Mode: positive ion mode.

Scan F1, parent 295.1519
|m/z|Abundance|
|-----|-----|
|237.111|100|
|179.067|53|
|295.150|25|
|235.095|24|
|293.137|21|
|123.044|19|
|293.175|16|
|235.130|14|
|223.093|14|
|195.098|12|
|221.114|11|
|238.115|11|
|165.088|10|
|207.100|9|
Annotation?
Tentative composition C14H24NaO5+. It comes off at 771 s.
Candidates for C14H24O5 [M+Na]+, with the chance of each: 0.16 1,2-bis[(4S)-2,2-dimethyl-1,3-dioxolan-4-yl]but-3-en-2-ol, C=CC(O)(CC1COC(C)(C)O1)C1COC(C)(C)O1; 0.84 something else
Assigned peaks: 165.088 = C8H14NaO2+; 179.067 = C8H12NaO3+; 221.114 = C11H18NaO3+; 223.093 = C10H16NaO4+; 235.095 = C11H16NaO4+; 235.130 = C12H20NaO3+; 295.150 = C14H24NaO5+ (precursor)

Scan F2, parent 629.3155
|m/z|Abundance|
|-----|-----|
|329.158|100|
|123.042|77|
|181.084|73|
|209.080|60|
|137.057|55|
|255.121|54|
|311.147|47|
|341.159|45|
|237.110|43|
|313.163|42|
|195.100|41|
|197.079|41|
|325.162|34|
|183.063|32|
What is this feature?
Ranked ion formulas (unconfirmed): C29H50NaO13+ 0.10. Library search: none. It comes off at 767 s.

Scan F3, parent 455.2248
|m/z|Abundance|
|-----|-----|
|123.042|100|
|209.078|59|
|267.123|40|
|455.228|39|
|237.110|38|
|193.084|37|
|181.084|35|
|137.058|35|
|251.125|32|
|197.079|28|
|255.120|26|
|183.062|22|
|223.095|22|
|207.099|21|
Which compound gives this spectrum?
Ion C21H36NaO9+, likely [M+Na]+ of C21H36O9; structure open. It comes off at 753 s.
Assigned peaks: 183.062 = C7H12NaO4+; 193.084 = C9H14NaO3+; 207.099 = C10H16NaO3+; 251.125 = C12H20NaO4+; 455.228 = C21H36NaO9+ (precursor)

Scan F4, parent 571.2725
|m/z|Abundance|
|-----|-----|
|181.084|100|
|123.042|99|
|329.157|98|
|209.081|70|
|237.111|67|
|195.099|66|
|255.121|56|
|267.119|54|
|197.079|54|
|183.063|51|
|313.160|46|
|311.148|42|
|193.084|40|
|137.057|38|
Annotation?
Ranked ion formulas (unconfirmed): C26H44NaO12+ 0.11. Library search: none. It comes off at 740 s.

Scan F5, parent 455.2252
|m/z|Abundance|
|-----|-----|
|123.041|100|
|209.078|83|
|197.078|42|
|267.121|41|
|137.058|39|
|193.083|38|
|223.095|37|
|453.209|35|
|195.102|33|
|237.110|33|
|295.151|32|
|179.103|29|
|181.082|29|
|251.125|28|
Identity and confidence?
Ion C21H36NaO9+, likely [M+Na]+ of C21H36O9; structure open. A better scan would help confirm this. It comes off at 748 s.
Assigned peaks: 179.103 = C9H16NaO2+; 193.083 = C9H14NaO3+; 251.125 = C12H20NaO4+

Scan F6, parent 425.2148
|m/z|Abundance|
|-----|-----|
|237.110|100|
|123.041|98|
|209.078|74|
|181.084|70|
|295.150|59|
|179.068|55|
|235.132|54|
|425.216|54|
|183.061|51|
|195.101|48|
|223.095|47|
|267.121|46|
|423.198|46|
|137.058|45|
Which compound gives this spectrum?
Ion C20H34NaO8+, likely [M+Na]+ of C20H34O8; structure open. A better scan would help confirm this. It comes off at 781 s.
Assigned peaks: 179.068 = C8H12NaO3+; 183.061 = C7H12NaO4+; 295.150 = C14H24NaO5+; 425.216 = C20H34NaO8+ (precursor)

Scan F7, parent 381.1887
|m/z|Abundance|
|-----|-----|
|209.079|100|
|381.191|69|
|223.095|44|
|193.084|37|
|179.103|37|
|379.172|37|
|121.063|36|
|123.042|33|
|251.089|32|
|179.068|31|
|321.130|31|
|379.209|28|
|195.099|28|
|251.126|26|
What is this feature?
Ion C18H30NaO7+, likely [M+Na]+ of C18H30O7; structure open. A better scan would help confirm this. It comes off at 766 s.
Assigned peaks: 121.063 = C6H10NaO+; 179.068 = C8H12NaO3+; 179.103 = C9H16NaO2+; 193.084 = C9H14NaO3+; 251.089 = C11H16NaO5+; 321.130 = C15H22NaO6+; 381.191 = C18H30NaO7+ (precursor)

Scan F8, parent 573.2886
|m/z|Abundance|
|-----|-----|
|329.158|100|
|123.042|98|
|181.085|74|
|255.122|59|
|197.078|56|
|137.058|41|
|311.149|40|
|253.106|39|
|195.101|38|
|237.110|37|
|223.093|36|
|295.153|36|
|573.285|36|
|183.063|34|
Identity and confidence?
Ranked ion formulas (unconfirmed): C26H46NaO12+ 0.12. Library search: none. It comes off at 760 s.

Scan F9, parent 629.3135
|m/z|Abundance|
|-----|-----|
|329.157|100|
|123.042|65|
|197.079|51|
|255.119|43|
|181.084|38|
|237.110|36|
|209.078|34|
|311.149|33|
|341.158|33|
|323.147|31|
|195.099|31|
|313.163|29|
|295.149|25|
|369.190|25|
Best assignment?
Ranked ion formulas (unconfirmed): C29H50NaO13+ 0.10. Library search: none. It comes off at 735 s.

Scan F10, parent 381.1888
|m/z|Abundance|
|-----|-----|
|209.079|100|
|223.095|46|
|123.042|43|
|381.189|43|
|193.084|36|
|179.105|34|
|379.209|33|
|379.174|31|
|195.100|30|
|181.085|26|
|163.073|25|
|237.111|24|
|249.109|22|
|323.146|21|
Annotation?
Ion C18H30NaO7+, likely [M+Na]+ of C18H30O7; structure open. A better scan would help confirm this. It comes off at 756 s.
Assigned peaks: 163.073 = C8H12NaO2+; 179.105 = C9H16NaO2+; 249.109 = C12H18NaO4+; 381.189 = C18H30NaO7+ (precursor)

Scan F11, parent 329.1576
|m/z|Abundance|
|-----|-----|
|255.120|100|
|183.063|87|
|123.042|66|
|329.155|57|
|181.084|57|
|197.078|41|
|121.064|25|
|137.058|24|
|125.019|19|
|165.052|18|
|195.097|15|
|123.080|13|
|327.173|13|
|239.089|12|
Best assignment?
Ion C14H26NaO7+, likely [M+Na]+ of C14H26O7; structure open. A better scan would help confirm this. It comes off at 780 s.
Assigned peaks: 165.052 = C7H10NaO3+; 183.063 = C7H12NaO4+; 239.089 = C10H16NaO5+; 329.155 = C14H26NaO7+ (precursor)

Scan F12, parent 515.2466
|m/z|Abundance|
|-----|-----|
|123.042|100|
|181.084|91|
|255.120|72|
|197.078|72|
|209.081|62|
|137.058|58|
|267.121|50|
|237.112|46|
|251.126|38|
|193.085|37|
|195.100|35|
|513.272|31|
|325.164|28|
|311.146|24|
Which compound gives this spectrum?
Tentative composition C21H35N6O9+. This spectrum alone may not be enough to confirm it. It comes off at 750 s.

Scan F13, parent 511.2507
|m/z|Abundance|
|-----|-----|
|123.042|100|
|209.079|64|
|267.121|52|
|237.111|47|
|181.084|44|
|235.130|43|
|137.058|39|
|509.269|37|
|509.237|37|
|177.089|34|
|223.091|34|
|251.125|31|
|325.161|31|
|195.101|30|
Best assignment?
Tentative composition C22H35N6O8+. This spectrum alone may not be enough to confirm it. It comes off at 765 s.

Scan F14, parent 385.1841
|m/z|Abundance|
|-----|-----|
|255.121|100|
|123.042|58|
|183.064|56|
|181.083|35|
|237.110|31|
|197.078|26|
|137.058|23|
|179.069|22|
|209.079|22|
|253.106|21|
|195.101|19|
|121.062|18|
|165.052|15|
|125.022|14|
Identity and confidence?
Tentative composition C17H30NaO8+. It comes off at 751 s.
Assigned peaks: 121.062 = C6H10NaO+; 125.022 = C4H6NaO3+; 165.052 = C7H10NaO3+; 253.106 = C11H18NaO5+

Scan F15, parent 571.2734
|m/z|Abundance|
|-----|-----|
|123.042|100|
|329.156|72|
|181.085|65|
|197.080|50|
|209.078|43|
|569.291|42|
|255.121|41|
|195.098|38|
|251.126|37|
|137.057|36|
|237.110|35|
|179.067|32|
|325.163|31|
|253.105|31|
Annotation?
Ranked ion formulas (unconfirmed): C26H44NaO12+ 0.10. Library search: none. It comes off at 742 s.

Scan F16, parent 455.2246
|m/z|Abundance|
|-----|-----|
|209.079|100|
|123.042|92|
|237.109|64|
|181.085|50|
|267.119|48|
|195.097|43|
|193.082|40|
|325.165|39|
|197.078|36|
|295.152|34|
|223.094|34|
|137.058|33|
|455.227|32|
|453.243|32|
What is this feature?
Ion C21H36NaO9+, likely [M+Na]+ of C21H36O9; structure open. A better scan would help confirm this. It comes off at 752 s.
Assigned peaks: 193.082 = C9H14NaO3+; 223.094 = C10H16NaO4+; 267.119 = C12H20NaO5+; 455.227 = C21H36NaO9+ (precursor)

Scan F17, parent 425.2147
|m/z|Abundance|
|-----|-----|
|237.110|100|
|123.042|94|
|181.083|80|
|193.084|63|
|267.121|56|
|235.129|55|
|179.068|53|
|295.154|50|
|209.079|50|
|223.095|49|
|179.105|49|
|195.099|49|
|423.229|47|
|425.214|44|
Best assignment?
Ion C20H34NaO8+, likely [M+Na]+ of C20H34O8; structure open. A better scan would help confirm this. It comes off at 750 s.
Assigned peaks: 179.068 = C8H12NaO3+; 179.105 = C9H16NaO2+; 193.084 = C9H14NaO3+; 235.129 = C12H20NaO3+; 425.214 = C20H34NaO8+ (precursor)

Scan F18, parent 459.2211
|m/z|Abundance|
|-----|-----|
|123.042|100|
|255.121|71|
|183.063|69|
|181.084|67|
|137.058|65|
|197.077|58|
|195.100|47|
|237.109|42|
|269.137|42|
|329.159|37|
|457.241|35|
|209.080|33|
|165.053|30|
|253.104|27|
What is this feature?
Ranked ion formulas (unconfirmed): C20H36NaO10+ 0.13. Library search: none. It comes off at 778 s.

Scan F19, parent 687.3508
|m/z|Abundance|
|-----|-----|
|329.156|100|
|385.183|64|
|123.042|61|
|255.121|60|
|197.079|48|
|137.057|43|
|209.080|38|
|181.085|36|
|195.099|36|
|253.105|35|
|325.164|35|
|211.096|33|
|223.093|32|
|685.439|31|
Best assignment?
Ranked ion formulas (unconfirmed): C39H52NaO9+ 0.10. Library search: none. It comes off at 763 s.

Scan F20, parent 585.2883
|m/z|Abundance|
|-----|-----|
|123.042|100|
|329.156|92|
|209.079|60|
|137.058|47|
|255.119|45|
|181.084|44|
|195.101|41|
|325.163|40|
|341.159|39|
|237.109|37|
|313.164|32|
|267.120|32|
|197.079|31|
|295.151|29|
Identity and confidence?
Ranked ion formulas (unconfirmed): C27H46NaO12+ 0.09. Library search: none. It comes off at 739 s.

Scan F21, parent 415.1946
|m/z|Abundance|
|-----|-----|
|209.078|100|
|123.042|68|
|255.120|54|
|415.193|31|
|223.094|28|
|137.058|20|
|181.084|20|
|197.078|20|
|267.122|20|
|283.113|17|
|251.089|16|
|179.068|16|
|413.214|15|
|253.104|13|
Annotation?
Tentative composition C18H32NaO9+. Another ion of the same compound would help confirm this. It comes off at 766 s.
Assigned peaks: 179.068 = C8H12NaO3+; 223.094 = C10H16NaO4+; 251.089 = C11H16NaO5+; 253.104 = C11H18NaO5+; 267.122 = C12H20NaO5+; 283.113 = C12H20NaO6+; 415.193 = C18H32NaO9+ (precursor)

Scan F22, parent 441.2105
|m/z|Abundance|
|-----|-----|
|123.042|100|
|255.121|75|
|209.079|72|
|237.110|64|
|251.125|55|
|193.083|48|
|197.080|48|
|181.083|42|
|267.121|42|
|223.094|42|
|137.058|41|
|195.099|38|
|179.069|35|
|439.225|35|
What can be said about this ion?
Ranked ion formulas (unconfirmed): C20H34NaO9+ 0.12. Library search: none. It comes off at 750 s.

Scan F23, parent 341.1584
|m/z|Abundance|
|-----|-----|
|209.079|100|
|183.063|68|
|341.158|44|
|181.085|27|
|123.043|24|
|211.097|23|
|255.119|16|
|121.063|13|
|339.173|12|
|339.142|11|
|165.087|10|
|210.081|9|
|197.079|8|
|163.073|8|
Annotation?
Tentative composition C15H26NaO7+. This spectrum alone may not be enough to confirm it. It comes off at 760 s.
Assigned peaks: 121.063 = C6H10NaO+; 163.073 = C8H12NaO2+; 165.087 = C8H14NaO2+; 183.063 = C7H12NaO4+; 341.158 = C15H26NaO7+ (precursor)

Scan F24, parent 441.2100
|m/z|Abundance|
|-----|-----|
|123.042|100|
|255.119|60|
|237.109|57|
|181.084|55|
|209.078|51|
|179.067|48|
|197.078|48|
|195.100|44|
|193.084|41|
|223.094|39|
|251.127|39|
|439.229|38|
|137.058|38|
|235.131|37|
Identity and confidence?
Ranked ion formulas (unconfirmed): C20H34NaO9+ 0.12. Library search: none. It comes off at 781 s.

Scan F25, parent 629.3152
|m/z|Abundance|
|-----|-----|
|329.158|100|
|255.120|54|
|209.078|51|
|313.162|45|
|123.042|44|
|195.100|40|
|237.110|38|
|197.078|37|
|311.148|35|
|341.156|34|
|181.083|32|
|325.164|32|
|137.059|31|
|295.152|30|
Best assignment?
Ranked ion formulas (unconfirmed): C29H50NaO13+ 0.10. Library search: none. It comes off at 731 s.

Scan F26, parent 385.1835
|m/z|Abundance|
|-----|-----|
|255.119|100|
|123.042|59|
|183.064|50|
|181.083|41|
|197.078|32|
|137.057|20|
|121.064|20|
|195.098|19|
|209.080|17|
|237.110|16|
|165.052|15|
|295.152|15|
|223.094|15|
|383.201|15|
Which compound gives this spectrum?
Tentative composition C17H30NaO8+. It comes off at 782 s.
Assigned peaks: 165.052 = C7H10NaO3+; 223.094 = C10H16NaO4+

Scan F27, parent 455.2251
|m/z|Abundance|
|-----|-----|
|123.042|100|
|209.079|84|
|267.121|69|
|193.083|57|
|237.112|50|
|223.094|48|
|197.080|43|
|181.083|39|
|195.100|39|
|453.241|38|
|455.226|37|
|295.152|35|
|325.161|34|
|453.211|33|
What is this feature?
Ion C21H36NaO9+, likely [M+Na]+ of C21H36O9; structure open. It comes off at 743 s.
Assigned peaks: 193.083 = C9H14NaO3+; 223.094 = C10H16NaO4+; 325.161 = C15H26NaO6+; 455.226 = C21H36NaO9+ (precursor)

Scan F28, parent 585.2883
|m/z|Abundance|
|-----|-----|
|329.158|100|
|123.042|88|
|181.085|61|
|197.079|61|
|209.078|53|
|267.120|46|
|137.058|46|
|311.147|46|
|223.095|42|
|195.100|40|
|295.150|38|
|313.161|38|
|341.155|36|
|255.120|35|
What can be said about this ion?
Ranked ion formulas (unconfirmed): C27H46NaO12+ 0.11. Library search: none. It comes off at 779 s.

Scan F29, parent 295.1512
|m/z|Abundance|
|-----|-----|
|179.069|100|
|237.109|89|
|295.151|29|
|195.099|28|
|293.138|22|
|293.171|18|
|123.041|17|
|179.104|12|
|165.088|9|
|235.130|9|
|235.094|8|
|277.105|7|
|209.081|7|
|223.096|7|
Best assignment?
Tentative composition C14H24NaO5+. It comes off at 740 s.
Candidates for C14H24O5 [M+Na]+, with the chance of each: 0.16 1,2-bis[(4S)-2,2-dimethyl-1,3-dioxolan-4-yl]but-3-en-2-ol, C=CC(O)(CC1COC(C)(C)O1)C1COC(C)(C)O1; 0.84 something else
Assigned peaks: 165.088 = C8H14NaO2+; 179.069 = C8H12NaO3+; 179.104 = C9H16NaO2+; 235.094 = C11H16NaO4+; 235.130 = C12H20NaO3+; 295.151 = C14H24NaO5+ (precursor)

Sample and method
Species: Homo sapiens
Mass spectrometer: maXis
Study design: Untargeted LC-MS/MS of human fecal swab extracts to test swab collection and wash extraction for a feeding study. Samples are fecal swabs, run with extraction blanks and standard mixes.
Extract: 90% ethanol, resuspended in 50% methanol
Material: feces (swab extract)
Method: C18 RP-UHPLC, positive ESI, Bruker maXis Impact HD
Project: feeding study
MassIVE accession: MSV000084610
